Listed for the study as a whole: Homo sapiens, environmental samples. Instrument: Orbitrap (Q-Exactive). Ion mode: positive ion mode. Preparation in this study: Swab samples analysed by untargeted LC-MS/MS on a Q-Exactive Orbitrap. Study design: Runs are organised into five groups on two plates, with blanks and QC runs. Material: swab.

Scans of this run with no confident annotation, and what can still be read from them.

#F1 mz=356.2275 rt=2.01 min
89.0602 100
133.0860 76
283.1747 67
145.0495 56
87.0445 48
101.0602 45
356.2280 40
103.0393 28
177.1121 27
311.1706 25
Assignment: Best ion formula, uncertain: C15H34NO8+. Confidence 0.51.
Ranked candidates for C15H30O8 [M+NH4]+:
CCOC(=O)CCOCCOCCOCCOCCOCCO (6%)
O=CCCOCCOCCOCCOCCOCCOCCO (in silico) (5%)
OCCOCCOCCOCCOCCOCCOCC1CO1 (4%)
something else (85%)
Fragment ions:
87.0445 C4H7O2+
89.0602 C4H9O2+
101.0602 C5H9O2+
103.0393 C4H7O3+
145.0495 C6H9O4+
177.1121 C8H17O4+
283.1747 C12H27O7+ loss of C3H7NO
311.1706 C13H27O8+ loss of C2H7N
356.2280 C15H34NO8+ (precursor)

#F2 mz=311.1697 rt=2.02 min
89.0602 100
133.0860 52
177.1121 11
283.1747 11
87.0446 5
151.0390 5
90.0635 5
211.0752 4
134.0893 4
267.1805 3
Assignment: Tentatively O=COCCOCCOCCOCCOCCOCCO (C13H26O8, [M+H]+). Confidence 0.69.
Ranked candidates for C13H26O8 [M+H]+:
O=COCCOCCOCCOCCOCCOCCO (69%)
something else (31%)
Fragment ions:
87.0446 C4H7O2+
89.0602 C4H9O2+
151.0390 C8H7O3+
177.1121 C8H17O4+
283.1747 C12H27O7+ loss of CO

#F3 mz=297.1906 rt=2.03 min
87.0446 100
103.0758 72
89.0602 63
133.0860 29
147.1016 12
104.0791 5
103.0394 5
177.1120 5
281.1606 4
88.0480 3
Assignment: Tentatively hexaethylene glycol monomethyl ether, COCCOCCOCCOCCOCCOCCO (C13H28O7, [M+H]+). Confidence 0.59.
Ranked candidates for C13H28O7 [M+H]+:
hexaethylene glycol monomethyl ether, COCCOCCOCCOCCOCCOCCO (59%)
something else (41%)
Fragment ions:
87.0446 C4H7O2+
89.0602 C4H9O2+
103.0394 C4H7O3+
103.0758 C5H11O2+
147.1016 C7H15O3+
177.1120 C8H17O4+

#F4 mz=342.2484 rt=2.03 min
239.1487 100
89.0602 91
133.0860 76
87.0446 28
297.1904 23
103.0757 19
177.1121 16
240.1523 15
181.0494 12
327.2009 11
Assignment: Likely formula C15H32O7 ([M+NH4]+, ion C15H36NO7+). Confidence 0.79.
Fragment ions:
87.0446 C4H7O2+
89.0602 C4H9O2+
103.0757 C5H11O2+
177.1121 C8H17O4+
239.1487 C10H23O6+
297.1904 C13H29O7+ loss of C2H7N

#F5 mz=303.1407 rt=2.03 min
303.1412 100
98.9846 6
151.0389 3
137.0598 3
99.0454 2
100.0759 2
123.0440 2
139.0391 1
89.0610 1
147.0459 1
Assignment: By mass alone: 100.0759 C5H10NO+.

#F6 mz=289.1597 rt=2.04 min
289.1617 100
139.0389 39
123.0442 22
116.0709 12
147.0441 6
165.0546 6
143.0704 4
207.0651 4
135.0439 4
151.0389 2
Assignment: By mass alone: 143.0704 C7H11O3+, 116.0709 C5H10NO2+.

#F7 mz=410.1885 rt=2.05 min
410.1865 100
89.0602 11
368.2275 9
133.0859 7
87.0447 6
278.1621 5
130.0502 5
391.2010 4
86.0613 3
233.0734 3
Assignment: By mass alone: 130.0502 C5H8NO3+, 89.0602 C4H9O2+, 87.0447 C4H7O2+. Commonly read as 89.0602 (polyethylene glycol unit), though other structures fit.

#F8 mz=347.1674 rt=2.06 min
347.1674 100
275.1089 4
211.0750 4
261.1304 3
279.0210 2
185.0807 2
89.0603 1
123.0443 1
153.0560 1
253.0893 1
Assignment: Ion formula C14H28NaO8+; adduct and structure open. This ion alone may not settle the call.

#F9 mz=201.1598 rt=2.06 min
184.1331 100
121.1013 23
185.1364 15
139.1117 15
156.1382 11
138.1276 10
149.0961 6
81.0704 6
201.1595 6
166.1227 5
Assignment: Tentatively decanediamide, NC(=O)CCCCCCCCC(N)=O (C10H20N2O2, [M+H]+). Likely class: Fatty Acyls. Confidence 0.62.
Ranked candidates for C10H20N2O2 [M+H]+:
decanediamide, NC(=O)CCCCCCCCC(N)=O (62%)
2-methylnonanediamide, CC(CCCCCCC(N)=O)C(N)=O (3%)
something else (35%)
Fragment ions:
81.0704 C6H9+
121.1013 C9H13+ loss of CH8N2O2
138.1276 C9H16N+ loss of CH5NO2
139.1117 C9H15O+ loss of CH6N2O
156.1382 C9H18NO+ loss of CH3NO
166.1227 C10H16NO+ loss of H2O + NH3
184.1331 C10H18NO2+ loss of NH3
201.1595 C10H21N2O2+ (precursor)

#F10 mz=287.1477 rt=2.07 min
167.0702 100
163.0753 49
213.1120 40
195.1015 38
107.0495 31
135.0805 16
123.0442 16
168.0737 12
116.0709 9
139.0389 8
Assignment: Likely formula C14H22O6 ([M+H]+, ion C14H23O6+). Confidence 0.87.
Ranked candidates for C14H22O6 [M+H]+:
COc1cc(CCCO)cc(OC)c1OC(CO)CO (14%)
something else (86%)
Fragment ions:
107.0495 C7H7O+
123.0442 C7H7O2+
135.0805 C9H11O+
139.0389 C7H7O3+
167.0702 C9H11O3+
195.1015 C11H15O3+ loss of C3H8O3
213.1120 C11H17O4+ loss of C3H6O2

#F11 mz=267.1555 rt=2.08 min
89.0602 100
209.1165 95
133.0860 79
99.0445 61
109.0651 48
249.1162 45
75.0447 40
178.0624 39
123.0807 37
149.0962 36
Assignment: By mass alone: 99.0445 C5H7O2+, 89.0602 C4H9O2+, 75.0447 C3H7O2+. Commonly read as 89.0602 (polyethylene glycol unit), though other structures fit.

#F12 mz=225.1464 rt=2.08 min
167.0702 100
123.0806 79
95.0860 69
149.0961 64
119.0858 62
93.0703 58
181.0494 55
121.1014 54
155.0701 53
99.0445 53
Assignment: By mass alone: 149.0961 C10H13O+.

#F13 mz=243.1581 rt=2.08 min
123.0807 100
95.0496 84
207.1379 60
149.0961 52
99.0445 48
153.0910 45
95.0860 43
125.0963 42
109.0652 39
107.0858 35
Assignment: Likely formula C13H22O4 ([M+H]+, ion C13H23O4+). Confidence 0.84.
Fragment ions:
95.0496 C6H7O+
95.0860 C7H11+
99.0445 C5H7O2+
107.0858 C8H11+
109.0652 C7H9O+
123.0807 C8H11O+
125.0963 C8H13O+
149.0961 C10H13O+ loss of C3H10O3
153.0910 C9H13O2+ loss of C4H10O2
207.1379 C13H19O2+ loss of 2 H2O

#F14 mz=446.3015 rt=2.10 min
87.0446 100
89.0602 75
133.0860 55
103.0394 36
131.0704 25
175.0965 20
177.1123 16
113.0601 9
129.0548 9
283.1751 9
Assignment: By mass alone: 131.0704 C6H11O3+, 129.0548 C6H9O3+, 113.0601 C6H9O2+, 103.0394 C4H7O3+, 89.0602 C4H9O2+, 87.0446 C4H7O2+. Commonly read as 89.0602 (polyethylene glycol unit), though other structures fit.

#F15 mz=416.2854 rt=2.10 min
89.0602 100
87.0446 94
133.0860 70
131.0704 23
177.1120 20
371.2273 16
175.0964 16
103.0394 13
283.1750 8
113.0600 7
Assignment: Best ion formula, uncertain: C18H42NO9+. Confidence 0.56.
Ranked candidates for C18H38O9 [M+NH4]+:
CCOC(COCCOCCOCCOCCOCCOCCO)OCC (in silico) (12%)
something else (88%)
Fragment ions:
87.0446 C4H7O2+
89.0602 C4H9O2+
103.0394 C4H7O3+
113.0600 C6H9O2+
131.0704 C6H11O3+
175.0964 C8H15O4+
177.1120 C8H17O4+
283.1750 C12H27O7+
371.2273 C16H35O9+ loss of C2H7N

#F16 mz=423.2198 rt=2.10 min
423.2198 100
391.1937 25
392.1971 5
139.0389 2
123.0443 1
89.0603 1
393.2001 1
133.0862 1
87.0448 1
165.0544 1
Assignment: Best ion formula, uncertain: C17H36NaO10+. This ion alone may not settle the call. Confidence 0.71.
Fragment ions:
123.0443 C7H7O2+
139.0389 C7H7O3+
391.1937 C16H32NaO9+ loss of CH4O
423.2198 C17H36NaO10+ (precursor)

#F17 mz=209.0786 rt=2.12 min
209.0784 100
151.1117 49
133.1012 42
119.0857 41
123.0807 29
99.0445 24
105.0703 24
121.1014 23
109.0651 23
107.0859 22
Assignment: By mass alone: 123.0807 C8H11O+, 109.0651 C7H9O+, 107.0859 C8H11+, 99.0445 C5H7O2+.

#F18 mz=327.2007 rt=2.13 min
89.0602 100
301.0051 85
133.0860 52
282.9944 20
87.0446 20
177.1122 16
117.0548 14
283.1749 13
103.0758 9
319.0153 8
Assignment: Tentatively heptaethylene glycol, OCCOCCOCCOCCOCCOCCOCCO (C14H30O8, [M+H]+). Likely class: Organooxygen compounds. Confidence 0.62.
Ranked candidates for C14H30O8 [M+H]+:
heptaethylene glycol, OCCOCCOCCOCCOCCOCCOCCO (62%)
something else (38%)
Fragment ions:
87.0446 C4H7O2+
89.0602 C4H9O2+
103.0758 C5H11O2+
117.0548 C5H9O3+
177.1122 C8H17O4+
283.1749 C12H27O7+ loss of C2H4O

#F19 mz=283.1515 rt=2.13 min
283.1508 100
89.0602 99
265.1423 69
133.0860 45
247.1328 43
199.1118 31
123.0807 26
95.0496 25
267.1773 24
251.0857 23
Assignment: Best ion formula, uncertain: C13H24NaO5+. A better scan would help confirm this. Confidence 0.85.
Fragment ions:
89.0602 C4H9O2+
95.0496 C6H7O+
123.0807 C8H11O+
265.1423 C13H22NaO4+ loss of H2O
283.1508 C13H24NaO5+ (precursor)

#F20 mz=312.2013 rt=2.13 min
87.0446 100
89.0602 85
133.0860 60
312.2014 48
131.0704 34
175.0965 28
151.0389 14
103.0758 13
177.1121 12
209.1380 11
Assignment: Likely formula C13H26O7 ([M+NH4]+, ion C13H30NO7+). Confidence 0.79.
Ranked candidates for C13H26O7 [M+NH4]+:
COCCOCCOCCOCCOCCC(=O)OC (29%)
OCCOCCOCCOCCOCCOCC1CO1 (4%)
COCCOCCOCCOCCOCCOCC=O (4%)
something else (63%)
Fragment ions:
87.0446 C4H7O2+
89.0602 C4H9O2+
103.0758 C5H11O2+
131.0704 C6H11O3+
151.0389 C8H7O3+
177.1121 C8H17O4+
209.1380 C9H21O5+
312.2014 C13H30NO7+ (precursor)

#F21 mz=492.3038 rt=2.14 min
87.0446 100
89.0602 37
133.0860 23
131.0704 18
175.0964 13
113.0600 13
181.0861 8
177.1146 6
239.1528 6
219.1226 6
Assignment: Tentatively OCCOCCOCCOCCOCCOOCCOCCOCCOCCOCCO or a related isomer (C20H42O12, [M+NH4]+). Likely class: Organooxygen compounds. Confidence 0.52.
Ranked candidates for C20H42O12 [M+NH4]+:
OCCOCCOCCOCCOCCOOCCOCCOCCOCCOCCO (20%)
something else (80%)
Fragment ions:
87.0446 C4H7O2+
89.0602 C4H9O2+
113.0600 C6H9O2+
131.0704 C6H11O3+
175.0964 C8H15O4+
181.0861 C10H13O3+
219.1226 C10H19O5+

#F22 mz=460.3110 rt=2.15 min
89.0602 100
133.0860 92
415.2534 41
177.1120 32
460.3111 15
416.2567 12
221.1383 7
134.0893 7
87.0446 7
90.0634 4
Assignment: Tentatively PEG-10EO, CCOCCOCCOCCOCCOCCOCCOCCOCCOCCO (C20H42O10, [M+NH4]+). Likely class: Organooxygen compounds. Confidence 0.55.
Ranked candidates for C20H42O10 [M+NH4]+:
PEG-10EO, CCOCCOCCOCCOCCOCCOCCOCCOCCOCCO (55%)
something else (45%)
Fragment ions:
87.0446 C4H7O2+
89.0602 C4H9O2+
177.1120 C8H17O4+
221.1383 C10H21O5+
415.2534 C18H39O10+ loss of C2H7N
460.3111 C20H46NO10+ (precursor)

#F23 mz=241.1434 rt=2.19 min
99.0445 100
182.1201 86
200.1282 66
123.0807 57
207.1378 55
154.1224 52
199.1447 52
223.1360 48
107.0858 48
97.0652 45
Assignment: Likely formula C13H20O4 ([M+H]+, ion C13H21O4+). Confidence 0.77.
Fragment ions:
97.0652 C6H9O+
99.0445 C5H7O2+
107.0858 C8H11+
123.0807 C8H11O+

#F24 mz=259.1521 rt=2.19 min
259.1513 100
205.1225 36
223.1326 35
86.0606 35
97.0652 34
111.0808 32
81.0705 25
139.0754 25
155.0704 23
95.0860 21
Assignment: Best ion formula, uncertain: C11H24NaO5+. This ion alone may not settle the call.

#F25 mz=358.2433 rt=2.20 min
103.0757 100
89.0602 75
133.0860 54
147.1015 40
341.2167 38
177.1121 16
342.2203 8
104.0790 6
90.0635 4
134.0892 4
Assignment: Likely COCCOCCOCCOCCOCCOCCOCCO (C15H32O8, [M+NH4]+). Likely class: Organooxygen compounds. Confidence 0.76.
Ranked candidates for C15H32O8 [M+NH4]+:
COCCOCCOCCOCCOCCOCCOCCO (76%)
something else (24%)
Fragment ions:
89.0602 C4H9O2+
103.0757 C5H11O2+
147.1015 C7H15O3+
177.1121 C8H17O4+
341.2167 C15H33O8+ loss of NH3

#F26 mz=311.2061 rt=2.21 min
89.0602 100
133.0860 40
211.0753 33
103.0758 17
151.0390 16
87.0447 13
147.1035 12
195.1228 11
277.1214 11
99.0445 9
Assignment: Best ion formula, uncertain: C14H31O7+. Confidence 0.66.
Fragment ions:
87.0447 C4H7O2+
89.0602 C4H9O2+
99.0445 C5H7O2+
103.0758 C5H11O2+
195.1228 C8H19O5+

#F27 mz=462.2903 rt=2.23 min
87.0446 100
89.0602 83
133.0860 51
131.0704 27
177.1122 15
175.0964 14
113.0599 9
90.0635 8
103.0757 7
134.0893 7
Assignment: Tentatively OCCOCCOCCOCCOCCOCCOCCOCCOCCOCO or a related isomer (C19H40O11, [M+NH4]+). Confidence 0.51.
Fragment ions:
87.0446 C4H7O2+
89.0602 C4H9O2+
103.0757 C5H11O2+
113.0599 C6H9O2+
131.0704 C6H11O3+
175.0964 C8H15O4+
177.1122 C8H17O4+

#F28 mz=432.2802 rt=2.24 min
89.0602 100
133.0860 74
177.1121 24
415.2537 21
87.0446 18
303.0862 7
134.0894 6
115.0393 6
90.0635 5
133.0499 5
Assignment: Likely Nonaethylene glycol, OCCOCCOCCOCCOCCOCCOCCOCCOCCO (C18H38O10, [M+NH4]+). Likely class: Organooxygen compounds. Confidence 0.86.
Ranked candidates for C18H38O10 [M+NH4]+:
Nonaethylene glycol, OCCOCCOCCOCCOCCOCCOCCOCCOCCO (86%)
something else (14%)
Fragment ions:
87.0446 C4H7O2+
89.0602 C4H9O2+
115.0393 C5H7O3+
133.0499 C5H9O4+
177.1121 C8H17O4+
415.2537 C18H39O10+ loss of NH3

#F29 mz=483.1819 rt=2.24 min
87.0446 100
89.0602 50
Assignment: Likely formula C21H32O11 ([M+Na]+, ion C21H32NaO11+). A better scan would help confirm this. Confidence 0.89.
Fragment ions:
87.0446 C4H7O2+
89.0602 C4H9O2+

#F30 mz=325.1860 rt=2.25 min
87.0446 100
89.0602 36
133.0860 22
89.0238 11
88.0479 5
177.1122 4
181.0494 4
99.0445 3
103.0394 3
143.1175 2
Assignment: Best ion formula, uncertain: C14H29O8+. The call may need more than this one scan. Confidence 0.55.
Ranked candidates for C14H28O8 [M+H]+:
formylmethyl hexaethylene glycol, O=CCOCCOCCOCCOCCOCCOCCO (10%)
something else (90%)
Fragment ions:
87.0446 C4H7O2+
89.0238 C3H5O3+
89.0602 C4H9O2+
177.1122 C8H17O4+

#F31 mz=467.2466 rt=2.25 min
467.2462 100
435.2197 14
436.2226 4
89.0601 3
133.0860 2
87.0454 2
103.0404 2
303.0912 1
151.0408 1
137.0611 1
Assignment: Tentatively OCCOCCOCCOCCOCCOCCOCCOCCOCCOCO or a related isomer (C19H40O11, [M+Na]+). This ion alone may not settle the call. Confidence 0.50.
Fragment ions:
89.0601 C4H9O2+
435.2197 C18H36NaO10+ loss of CH4O
467.2462 C19H40NaO11+ (precursor)

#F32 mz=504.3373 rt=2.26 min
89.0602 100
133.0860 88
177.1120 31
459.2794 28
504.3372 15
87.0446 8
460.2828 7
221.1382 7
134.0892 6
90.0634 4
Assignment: Tentatively CCOCCOCCOCCOCCOCCOCCOCCOCCOCCOCCO (C22H46O11, [M+NH4]+). Likely class: Organooxygen compounds. Confidence 0.64.
Ranked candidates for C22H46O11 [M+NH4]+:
CCOCCOCCOCCOCCOCCOCCOCCOCCOCCOCCO (64%)
OCCOCCOCCOCCOCCCCOCCOCCOCCOCCOCCO (3%)
something else (33%)
Fragment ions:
87.0446 C4H7O2+
89.0602 C4H9O2+
177.1120 C8H17O4+
221.1382 C10H21O5+
459.2794 C20H43O11+ loss of C2H7N
504.3372 C22H50NO11+ (precursor)

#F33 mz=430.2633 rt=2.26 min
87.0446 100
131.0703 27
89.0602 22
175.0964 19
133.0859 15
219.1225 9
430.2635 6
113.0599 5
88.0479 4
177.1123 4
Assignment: Best ion formula, uncertain: C18H40NO10+. Confidence 0.71.
Fragment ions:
87.0446 C4H7O2+
89.0602 C4H9O2+
113.0599 C6H9O2+
131.0703 C6H11O3+
175.0964 C8H15O4+
177.1123 C8H17O4+
219.1225 C10H19O5+
430.2635 C18H40NO10+ (precursor)

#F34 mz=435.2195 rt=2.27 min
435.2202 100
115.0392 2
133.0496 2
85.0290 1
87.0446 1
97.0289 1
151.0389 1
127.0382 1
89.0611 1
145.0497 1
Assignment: Best ion formula, uncertain: C18H36NaO10+. This ion alone may not settle the call. Confidence 0.68.
Fragment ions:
85.0290 C4H5O2+
87.0446 C4H7O2+
97.0289 C5H5O2+
115.0392 C5H7O3+
133.0496 C5H9O4+
145.0497 C6H9O4+
151.0389 C8H7O3+
435.2202 C18H36NaO10+ (precursor)
